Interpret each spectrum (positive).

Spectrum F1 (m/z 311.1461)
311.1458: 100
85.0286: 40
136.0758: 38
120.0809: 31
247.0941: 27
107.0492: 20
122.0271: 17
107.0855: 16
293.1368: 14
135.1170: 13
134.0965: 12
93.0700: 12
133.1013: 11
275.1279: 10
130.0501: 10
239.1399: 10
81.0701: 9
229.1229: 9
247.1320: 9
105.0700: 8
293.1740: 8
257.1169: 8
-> Mass differences fit H2O to 293.1368. Fragments with one fitting formula: 136.0758 C8H10NO+, 135.1170 C10H15+, 134.0965 C9H12N+, 133.1013 C10H13+, 130.0501 C5H8NO3+, 120.0809 C8H10N+, 107.0855 C8H11+, 107.0492 C7H7O+, 105.0700 C8H9+, 93.0700 C7H9+, 85.0286 C4H5O2+, 81.0701 C6H9+. Often a marker: 136.0758 (tyrosine immonium), 120.0809 (phenylalanine immonium); isomers are possible. Retention 155 s.

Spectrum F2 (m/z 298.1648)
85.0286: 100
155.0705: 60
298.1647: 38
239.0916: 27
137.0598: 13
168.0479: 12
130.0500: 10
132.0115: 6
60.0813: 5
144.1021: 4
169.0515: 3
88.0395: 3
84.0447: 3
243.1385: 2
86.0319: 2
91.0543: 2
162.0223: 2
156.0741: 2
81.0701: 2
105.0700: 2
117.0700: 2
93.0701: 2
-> Best ion formula, uncertain: C15H24NO5+. A better scan would help confirm this. Retention 155 s.
Assigned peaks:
  60.0813 = C3H10N+
  85.0286 = C4H5O2+
  130.0500 = C5H8NO3+
  137.0598 = C8H9O2+
  155.0705 = C8H11O3+
  239.0916 = C12H15O5+ (C3H9N lost)
  298.1647 = C15H24NO5+ precursor

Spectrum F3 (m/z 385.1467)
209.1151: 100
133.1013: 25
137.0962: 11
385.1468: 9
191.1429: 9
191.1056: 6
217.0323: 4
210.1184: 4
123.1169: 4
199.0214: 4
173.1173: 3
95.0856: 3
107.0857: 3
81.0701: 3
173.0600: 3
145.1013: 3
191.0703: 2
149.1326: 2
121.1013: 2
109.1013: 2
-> C16H26NaO9+; most likely C16H26O9 as [M+Na]+. No structure assigned. Retention 156 s.
Assigned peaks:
  123.1169 = C9H15+
  133.1013 = C10H13+
  137.0962 = C9H13O+
  191.1429 = C13H19O+
  209.1151 = C10H18NaO3+
  217.0323 = C6H10NaO7+
  385.1468 = C16H26NaO9+ precursor

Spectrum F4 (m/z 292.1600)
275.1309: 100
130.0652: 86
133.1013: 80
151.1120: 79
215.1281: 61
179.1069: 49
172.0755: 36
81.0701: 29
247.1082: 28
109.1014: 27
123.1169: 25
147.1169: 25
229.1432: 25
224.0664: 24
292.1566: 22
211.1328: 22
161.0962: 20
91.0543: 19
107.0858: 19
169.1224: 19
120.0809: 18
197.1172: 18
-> Fragments with one fitting formula: 91.0543 C7H7+, 81.0701 C6H9+. Often a marker: 91.0543 (benzyl or tropylium); isomers are possible. Retention 157 s.

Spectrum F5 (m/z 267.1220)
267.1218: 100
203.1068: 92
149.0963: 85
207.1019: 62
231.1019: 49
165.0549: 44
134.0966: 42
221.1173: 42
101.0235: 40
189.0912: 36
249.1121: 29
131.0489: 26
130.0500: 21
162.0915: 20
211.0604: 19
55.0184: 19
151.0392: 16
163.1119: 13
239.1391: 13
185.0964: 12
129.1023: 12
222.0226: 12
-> Mass differences fit 2 H2O to 231.1019, CH2O2 to 221.1173, C2H4O2 to 207.1019, CH2O2 + H2O to 203.1068. Formula candidates: C14H19O5+ (80% of fragment height). Under C14H19O5+: assigned ions: 249.1121 C14H17O4+, 231.1019 C14H15O3+, 221.1173 C13H17O3+, 211.0604 C10H11O5+, 207.1019 C12H15O3+, 203.1068 C13H15O2+, 189.0912 C12H13O2+, 185.0964 C13H13O+, 165.0549 C9H9O3+, 163.1119 C11H15O+, 151.0392 C8H7O3+, 149.0963 C10H13O+, 131.0489 C9H7O+, 101.0235 C4H5O3+, 55.0184 C3H3O+. Retention 158 s.

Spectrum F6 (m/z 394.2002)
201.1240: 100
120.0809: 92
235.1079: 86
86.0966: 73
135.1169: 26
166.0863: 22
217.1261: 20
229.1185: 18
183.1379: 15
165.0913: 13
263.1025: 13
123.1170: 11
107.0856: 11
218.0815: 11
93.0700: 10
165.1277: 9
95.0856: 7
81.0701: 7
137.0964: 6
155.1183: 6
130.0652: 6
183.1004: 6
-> Tentatively Leu-Phe-Asp, CC(C)CC(N)C(=O)NC(Cc1ccccc1)C(=O)NC(CC(=O)O)C(=O)O or a related isomer (C19H27N3O6, [M+H]+). Retention 158 s.
Assigned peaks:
  81.0701 = C6H9+
  86.0966 = C5H12N+
  93.0700 = C7H9+
  95.0856 = C7H11+
  107.0856 = C8H11+
  120.0809 = C8H10N+
  123.1170 = C9H15+
  130.0652 = C9H8N+
  135.1169 = C10H15+
  137.0964 = C9H13O+
  155.1183 = C8H15N2O+
  165.0913 = C10H13O2+
  165.1277 = C11H17O+
  166.0863 = C9H12NO2+
  183.1379 = C11H19O2+
  201.1240 = C9H17N2O3+
  218.0815 = C12H12NO3+
  229.1185 = C10H17N2O4+
  235.1079 = C12H15N2O3+
  263.1025 = C13H15N2O4+

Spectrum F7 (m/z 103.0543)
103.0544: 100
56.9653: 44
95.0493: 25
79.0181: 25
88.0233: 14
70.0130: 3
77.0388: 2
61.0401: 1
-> Best ion formula, uncertain: C8H7+. Possibly formed in the source. Much of the strong signal is not assigned to this ion. Retention 159 s.

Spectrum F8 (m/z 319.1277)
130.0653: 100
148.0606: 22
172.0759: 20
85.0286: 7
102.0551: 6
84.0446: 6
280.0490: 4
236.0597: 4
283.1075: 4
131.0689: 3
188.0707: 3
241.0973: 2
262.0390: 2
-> Likely 2-[3-(1H-indol-3-yl)propanoylamino]pentanedioic acid, O=C(O)CCC(NC(=O)CCc1c[nH]c2ccccc12)C(=O)O (C16H18N2O5, [M+H]+). Class: Carboxylic acids and derivatives. Retention 159 s.
Assigned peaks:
  84.0446 = C4H6NO+
  85.0286 = C4H5O2+
  102.0551 = C4H8NO2+
  130.0653 = C9H8N+ indolylmethyl (quinolinium)
  148.0606 = C5H10NO4+ from *NC(CCC(=O)O)C(=O)O
  172.0759 = C11H10NO+ from *C(=O)CCc1c[nH]c2ccccc12
Ranked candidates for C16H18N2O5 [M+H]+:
  2-[3-(1H-indol-3-yl)propanoylamino]pentanedioic acid, O=C(O)CCC(NC(=O)CCc1c[nH]c2ccccc12)C(=O)O, p=0.74
  2-(3-indol-1-ylpropanoylamino)pentanedioic acid, O=C(O)CCC(NC(=O)CCn1ccc2ccccc21)C(=O)O, p=0.04
  not listed, p=0.22

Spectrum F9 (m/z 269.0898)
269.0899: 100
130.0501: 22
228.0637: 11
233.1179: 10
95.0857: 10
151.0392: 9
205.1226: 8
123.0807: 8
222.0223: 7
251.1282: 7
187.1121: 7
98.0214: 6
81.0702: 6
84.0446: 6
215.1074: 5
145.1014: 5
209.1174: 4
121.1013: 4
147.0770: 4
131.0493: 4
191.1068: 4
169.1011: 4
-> C13H14N2NaO3+; most likely C13H14N2O3 as [M+Na]+. No structure assigned. A better scan would help confirm this. Retention 159 s.
Assigned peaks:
  81.0702 = C6H9+
  84.0446 = C4H6NO+
  95.0857 = C7H11+
  98.0214 = C2H5NNaO2+
  121.1013 = C9H13+
  123.0807 = C8H11O+
  130.0501 = C5H8NO3+
  131.0493 = C9H7O+
  145.1014 = C11H13+
  147.0770 = C5H11N2O3+
  151.0392 = C8H7O3+
  228.0637 = C11H11NNaO3+ (C2H3N lost)
  269.0899 = C13H14N2NaO3+ precursor
Ranked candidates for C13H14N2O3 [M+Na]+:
  Antineoplaston A10, O=C1CCC(NC(=O)Cc2ccccc2)C(=O)N1, p=0.19
  not listed, p=0.81

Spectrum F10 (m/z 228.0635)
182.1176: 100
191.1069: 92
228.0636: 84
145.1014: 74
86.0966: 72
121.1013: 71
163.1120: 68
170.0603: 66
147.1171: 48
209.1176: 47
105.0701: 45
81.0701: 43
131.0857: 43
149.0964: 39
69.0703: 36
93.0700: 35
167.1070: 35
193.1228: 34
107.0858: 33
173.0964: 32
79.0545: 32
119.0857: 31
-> Composition C11H11NNaO3+; not identified further. This ion alone may not settle the call. Much of the strong signal is not assigned to this ion. Retention 159 s.

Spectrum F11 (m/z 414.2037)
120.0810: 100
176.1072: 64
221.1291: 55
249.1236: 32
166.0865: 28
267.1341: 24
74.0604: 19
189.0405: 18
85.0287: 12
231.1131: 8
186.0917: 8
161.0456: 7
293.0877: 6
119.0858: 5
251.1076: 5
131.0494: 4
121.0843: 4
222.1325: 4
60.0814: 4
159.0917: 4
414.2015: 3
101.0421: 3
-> [M+H]+ of C22H27N3O5; probably Phe-Thr-Phe, CC(O)C(NC(=O)C(N)Cc1ccccc1)C(=O)NC(Cc1ccccc1)C(=O)O or a near isomer. Class: Polypeptides. Retention 160 s.
Assigned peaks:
  74.0604 = C3H8NO+
  85.0287 = C4H5O2+
  119.0858 = C9H11+
  120.0810 = C8H10N+
  131.0494 = C9H7O+
  161.0456 = C6H9O5+
  166.0865 = C9H12NO2+
  176.1072 = C11H14NO+
  186.0917 = C12H12NO+
  221.1291 = C12H17N2O2+
  231.1131 = C13H15N2O2+
  249.1236 = C13H17N2O3+
  251.1076 = C17H15O2+
  267.1341 = C13H19N2O4+
  414.2015 = C22H28N3O5+ precursor
Ranked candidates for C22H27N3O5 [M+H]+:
  Phe-Thr-Phe, CC(O)C(NC(=O)C(N)Cc1ccccc1)C(=O)NC(Cc1ccccc1)C(=O)O, p=0.74
  not listed, p=0.26

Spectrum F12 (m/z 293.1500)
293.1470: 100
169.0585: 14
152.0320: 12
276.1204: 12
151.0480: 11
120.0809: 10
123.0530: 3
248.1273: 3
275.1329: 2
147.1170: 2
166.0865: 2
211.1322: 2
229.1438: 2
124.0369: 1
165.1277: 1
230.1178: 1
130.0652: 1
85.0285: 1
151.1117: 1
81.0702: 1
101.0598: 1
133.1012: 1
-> Fragments with one fitting formula: 165.1277 C11H17O+, 147.1170 C11H15+, 133.1012 C10H13+, 130.0652 C9H8N+, 120.0809 C8H10N+, 101.0598 C5H9O2+, 85.0285 C4H5O2+, 81.0702 C6H9+. Often a marker: 120.0809 (phenylalanine immonium); isomers are possible. Retention 161 s.

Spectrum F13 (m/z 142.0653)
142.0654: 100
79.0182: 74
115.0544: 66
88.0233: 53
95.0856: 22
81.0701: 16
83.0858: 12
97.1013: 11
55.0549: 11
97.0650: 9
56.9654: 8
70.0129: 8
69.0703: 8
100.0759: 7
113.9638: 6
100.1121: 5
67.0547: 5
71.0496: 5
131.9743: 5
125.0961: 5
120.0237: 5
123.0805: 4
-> Composition C10H8N+; not identified further. Possibly formed in the source. Much of the strong signal is not assigned to this ion. Retention 161 s.

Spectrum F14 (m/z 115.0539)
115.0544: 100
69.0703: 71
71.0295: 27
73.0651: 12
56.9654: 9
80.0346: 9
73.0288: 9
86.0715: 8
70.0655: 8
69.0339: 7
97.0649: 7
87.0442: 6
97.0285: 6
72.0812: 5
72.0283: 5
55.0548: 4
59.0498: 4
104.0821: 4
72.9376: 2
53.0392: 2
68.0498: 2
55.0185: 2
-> Unassigned. Retention 161 s.

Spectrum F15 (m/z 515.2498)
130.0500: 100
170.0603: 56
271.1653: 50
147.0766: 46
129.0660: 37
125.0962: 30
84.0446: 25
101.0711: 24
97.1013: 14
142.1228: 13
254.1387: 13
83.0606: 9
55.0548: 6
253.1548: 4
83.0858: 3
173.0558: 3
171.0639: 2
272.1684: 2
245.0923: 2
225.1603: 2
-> Best ion formula, uncertain: C26H35N4O7+. Class: Carboxylic acids and derivatives. Retention 163 s.
Assigned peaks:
  55.0548 = C4H7+
  83.0606 = C4H7N2+
  84.0446 = C4H6NO+
  97.1013 = C7H13+
  101.0711 = C4H9N2O+
  125.0962 = C8H13O+
  129.0660 = C5H9N2O2+
  130.0500 = C5H8NO3+
  142.1228 = C8H16NO+
  147.0766 = C5H11N2O3+
  170.0603 = C11H8NO+
  254.1387 = C13H20NO4+
  271.1653 = C13H23N2O4+

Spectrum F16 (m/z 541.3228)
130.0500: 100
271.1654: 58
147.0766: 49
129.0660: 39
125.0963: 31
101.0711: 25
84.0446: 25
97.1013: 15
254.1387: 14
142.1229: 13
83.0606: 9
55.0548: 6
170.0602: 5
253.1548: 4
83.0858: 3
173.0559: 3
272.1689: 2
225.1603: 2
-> Best ion formula, uncertain: C26H45N4O8+. Class: Carboxylic acids and derivatives. Retention 164 s.
Assigned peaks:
  55.0548 = C4H7+
  83.0606 = C4H7N2+
  84.0446 = C4H6NO+
  97.1013 = C7H13+
  101.0711 = C4H9N2O+
  125.0963 = C8H13O+
  129.0660 = C5H9N2O2+
  130.0500 = C5H8NO3+
  142.1229 = C8H16NO+
  147.0766 = C5H11N2O3+
  170.0602 = C11H8NO+
  253.1548 = C13H21N2O3+
  254.1387 = C13H20NO4+
  271.1654 = C13H23N2O4+

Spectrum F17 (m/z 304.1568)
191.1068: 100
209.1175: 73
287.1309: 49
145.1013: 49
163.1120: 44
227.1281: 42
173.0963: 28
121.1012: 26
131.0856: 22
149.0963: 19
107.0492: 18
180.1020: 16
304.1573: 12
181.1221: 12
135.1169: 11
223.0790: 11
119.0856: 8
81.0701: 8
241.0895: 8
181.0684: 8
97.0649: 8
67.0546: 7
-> C14H26NO4S+; most likely C14H22O4S as [M+NH4]+. No structure assigned. A better scan would help confirm this. Retention 164 s.
Assigned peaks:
  67.0546 = C5H7+
  81.0701 = C6H9+
  97.0649 = C6H9O+
  107.0492 = C7H7O+
  119.0856 = C9H11+
  121.1012 = C9H13+
  131.0856 = C10H11+
  135.1169 = C10H15+
  145.1013 = C11H13+
  149.0963 = C10H13O+
  163.1120 = C11H15O+
  173.0963 = C12H13O+
  180.1020 = C10H14NO2+
  181.1221 = C11H17O2+
  191.1068 = C12H15O2+
  209.1175 = C12H17O3+ (C2H9NOS lost)
  223.0790 = C12H15O2S+ (C2H11NO2 lost)
  227.1281 = C12H19O4+ (C2H7NS lost)
  241.0895 = C12H17O3S+ (C2H9NO lost)
  287.1309 = C14H23O4S+ (NH3 lost)
  304.1573 = C14H26NO4S+ precursor

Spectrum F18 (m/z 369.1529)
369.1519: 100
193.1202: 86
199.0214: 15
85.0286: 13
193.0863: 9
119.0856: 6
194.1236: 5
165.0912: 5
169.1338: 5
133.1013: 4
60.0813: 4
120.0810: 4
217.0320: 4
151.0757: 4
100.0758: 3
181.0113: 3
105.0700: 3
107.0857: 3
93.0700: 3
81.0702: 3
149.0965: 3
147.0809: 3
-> C16H26NaO8+; most likely C16H26O8 as [M+Na]+. No structure assigned. A better scan would help confirm this. Retention 166 s.
Assigned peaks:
  85.0286 = C4H5O2+
  119.0856 = C9H11+
  133.1013 = C10H13+
  151.0757 = C9H11O2+
  165.0912 = C10H13O2+
  193.0863 = C11H13O3+
  193.1202 = C10H18NaO2+
  199.0214 = C6H8NaO6+
  217.0320 = C6H10NaO7+
  369.1519 = C16H26NaO8+ precursor

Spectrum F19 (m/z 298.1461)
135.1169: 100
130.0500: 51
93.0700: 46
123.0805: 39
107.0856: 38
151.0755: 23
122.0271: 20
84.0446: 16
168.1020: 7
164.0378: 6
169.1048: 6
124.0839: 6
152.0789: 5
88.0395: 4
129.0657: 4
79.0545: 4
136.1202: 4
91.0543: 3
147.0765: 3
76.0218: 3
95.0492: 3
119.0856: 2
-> Fragments with one fitting formula: 135.1169 C10H15+, 130.0500 C5H8NO3+, 123.0805 C8H11O+, 107.0856 C8H11+, 93.0700 C7H9+, 84.0446 C4H6NO+. Often a marker: 84.0446 (glutamate or glutamine fragment); isomers are possible. Formula candidates: C15H24NO3S+ (86% of fragment height). Retention 166 s.

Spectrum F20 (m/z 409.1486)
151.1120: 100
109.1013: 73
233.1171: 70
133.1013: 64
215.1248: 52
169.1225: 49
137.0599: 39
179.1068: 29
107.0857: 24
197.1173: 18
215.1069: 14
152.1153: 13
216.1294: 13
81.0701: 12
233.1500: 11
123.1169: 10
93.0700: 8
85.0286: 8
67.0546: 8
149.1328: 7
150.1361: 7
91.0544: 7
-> Best ion formula, uncertain: C20H25O9+. A better scan would help confirm this. Retention 167 s.
Assigned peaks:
  67.0546 = C5H7+
  81.0701 = C6H9+
  85.0286 = C4H5O2+
  91.0544 = C7H7+
  93.0700 = C7H9+
  107.0857 = C8H11+
  109.1013 = C8H13+
  123.1169 = C9H15+
  133.1013 = C10H13+
  137.0599 = C8H9O2+
  149.1328 = C11H17+
  151.1120 = C10H15O+
  169.1225 = C10H17O2+
  179.1068 = C11H15O2+
  197.1173 = C11H17O3+
  215.1069 = C14H15O2+
  233.1171 = C14H17O3+

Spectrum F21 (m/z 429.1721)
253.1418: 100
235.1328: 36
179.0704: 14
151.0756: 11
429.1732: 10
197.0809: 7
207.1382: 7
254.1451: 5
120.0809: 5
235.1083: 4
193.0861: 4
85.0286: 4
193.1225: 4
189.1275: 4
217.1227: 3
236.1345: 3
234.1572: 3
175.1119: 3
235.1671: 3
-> Best ion formula, uncertain: C18H30NaO10+. A better scan would help confirm this. Retention 168 s.
Assigned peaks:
  151.0756 = C9H11O2+
  179.0704 = C10H11O3+
  197.0809 = C10H13O4+
  207.1382 = C13H19O2+
  235.1328 = C14H19O3+
  253.1418 = C12H22NaO4+
  429.1732 = C18H30NaO10+ precursor

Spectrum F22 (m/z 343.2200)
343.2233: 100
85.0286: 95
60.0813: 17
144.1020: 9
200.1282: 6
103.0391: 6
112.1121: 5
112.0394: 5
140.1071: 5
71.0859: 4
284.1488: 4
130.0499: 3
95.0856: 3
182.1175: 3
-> C17H31N2O5+; most likely C17H30N2O5 as [M+H]+. No structure assigned. Retention 168 s.
Assigned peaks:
  60.0813 = C3H10N+
  85.0286 = C4H5O2+
  103.0391 = C4H7O3+
  112.0394 = C5H6NO2+
  112.1121 = C7H14N+
  140.1071 = C8H14NO+
  144.1020 = C7H14NO2+
  200.1282 = C10H18NO3+
  343.2233 = C17H31N2O5+ precursor

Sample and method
Source: Homo sapiens
Mass spectrometer: Q Exactive
Study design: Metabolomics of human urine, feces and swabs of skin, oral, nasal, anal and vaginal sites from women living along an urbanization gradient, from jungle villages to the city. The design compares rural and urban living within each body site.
Sample metadata: clinical group: healthy; method: C18 positive ESI, Q Exactive; extract: methanol; material: urine
Project: Amerindians UrbanizationGradient
